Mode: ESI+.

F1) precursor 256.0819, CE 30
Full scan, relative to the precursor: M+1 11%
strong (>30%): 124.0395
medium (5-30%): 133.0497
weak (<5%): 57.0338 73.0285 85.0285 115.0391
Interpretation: Likely ribosylnicotinic acid, O=C([O-])c1ccc[n+](C2OC(CO)C(O)C2O)c1 (C11H14NO6, [M]+). Class: Organooxygen compounds. RT 7.7 min.
Possible structures for C11H13NO6 [M]+ (probability): ribosylnicotinic acid, O=C([O-])c1ccc[n+](C2OC(CO)C(O)C2O)c1: 83%; other: 17%
Peak formulas, by exact mass: m/z 133.0497 C5H9O4+ (piece *C1OC(CO)C(O)C1O); m/z 124.0395 C6H6NO2+ (piece *[n+]1cccc(C(=O)[O-])c1)

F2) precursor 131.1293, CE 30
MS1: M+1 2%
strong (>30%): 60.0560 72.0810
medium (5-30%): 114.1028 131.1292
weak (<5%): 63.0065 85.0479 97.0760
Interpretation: [M+H]+ of C5H14N4; probably Agmatine, N=C(N)NCCCCN or a near isomer. Class: Organonitrogen compounds. RT 7.7 min.
Possible structures for C5H14N4 [M+H]+ (probability): Agmatine, N=C(N)NCCCCN: 47%; other: 53%
Peak formulas, by exact mass: m/z 131.1292 C5H15N4+ precursor; m/z 114.1028 C5H12N3+ (loss of NH3); m/z 72.0810 C4H10N+ (loss of CH5N3)

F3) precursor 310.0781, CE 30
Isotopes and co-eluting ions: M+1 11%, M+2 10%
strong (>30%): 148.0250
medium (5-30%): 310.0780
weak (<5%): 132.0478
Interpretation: Best ion formula, uncertain: C11H20NO5S2+. RT 7.7 min.
Possible structures for C11H19NO5S2 [M+H]+ (probability): CSC=CCC(=N)SC1OC(CO)C(O)C(O)C1O (in silico): 12%; other: 88%
Peak formulas, by exact mass: m/z 310.0780 C11H20NO5S2+ precursor; m/z 148.0250 C5H10NS2+ (loss of C6H10O5)

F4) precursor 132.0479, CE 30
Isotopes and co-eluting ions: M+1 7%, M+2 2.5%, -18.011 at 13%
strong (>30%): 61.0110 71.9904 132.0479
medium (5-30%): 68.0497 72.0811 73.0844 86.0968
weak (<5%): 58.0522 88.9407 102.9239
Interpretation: Best ion formula, uncertain: C5H10NOS+. Possibly formed in the source. RT 7.7 min.
Peak formulas, by exact mass: m/z 132.0479 C5H10NOS+ precursor; m/z 72.0811 C4H10N+ (loss of COS); m/z 71.9904 C2H2NS+ (loss of C3H8O); m/z 68.0497 C4H6N+ (loss of CH4OS); m/z 61.0110 C2H5S+ (loss of C3H5NO)

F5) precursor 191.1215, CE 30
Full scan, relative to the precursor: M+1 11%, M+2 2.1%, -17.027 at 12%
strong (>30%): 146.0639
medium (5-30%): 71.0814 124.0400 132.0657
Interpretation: Best ion formula, uncertain: C8H19N2OS+. RT 7.7 min.
Peak formulas, by exact mass: m/z 146.0639 C6H12NOS+ (loss of C2H7N)

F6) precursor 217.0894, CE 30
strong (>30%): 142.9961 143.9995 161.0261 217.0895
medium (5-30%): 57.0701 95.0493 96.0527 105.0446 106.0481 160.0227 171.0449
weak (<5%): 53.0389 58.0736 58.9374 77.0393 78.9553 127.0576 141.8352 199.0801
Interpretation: Reads as magnesium adduct ion (MgC4H16N3O4Na+). RT 7.7 min.

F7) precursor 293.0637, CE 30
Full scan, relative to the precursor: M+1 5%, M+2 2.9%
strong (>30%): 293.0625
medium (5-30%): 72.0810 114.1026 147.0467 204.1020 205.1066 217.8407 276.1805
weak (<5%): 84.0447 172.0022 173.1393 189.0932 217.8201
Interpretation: Best ion formula, uncertain: C9H18KO8+. This ion alone may not settle the call. RT 7.7 min.

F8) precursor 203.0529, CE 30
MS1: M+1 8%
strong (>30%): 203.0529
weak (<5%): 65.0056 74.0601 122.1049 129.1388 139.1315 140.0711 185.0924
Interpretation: Best ion formula, uncertain: C6H12NaO6+. A better scan would help confirm this. RT 7.7 min.

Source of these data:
Species: Arabidopsis thaliana
Acquired on: Thermo Q Exactive HF hybrid Orbitrap
Sample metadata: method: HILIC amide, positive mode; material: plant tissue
Study: Arabidopsis Nit1 knockout metabolomics
